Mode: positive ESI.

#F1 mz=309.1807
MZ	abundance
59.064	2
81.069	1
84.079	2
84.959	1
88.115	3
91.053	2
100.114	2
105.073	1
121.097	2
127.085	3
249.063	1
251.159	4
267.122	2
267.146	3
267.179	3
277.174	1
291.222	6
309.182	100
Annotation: Fragments with one fitting formula: 121.097 C4H13N2O2+, 81.069 C6H9+. Formula: undetermined. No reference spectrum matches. Observed at 48 s.

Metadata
Organism: Rattus norvegicus
Study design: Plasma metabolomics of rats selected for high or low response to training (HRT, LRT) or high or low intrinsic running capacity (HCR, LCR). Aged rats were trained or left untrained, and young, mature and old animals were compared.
Run details: material: plasma; method: RP LC-QTOF
Dataset: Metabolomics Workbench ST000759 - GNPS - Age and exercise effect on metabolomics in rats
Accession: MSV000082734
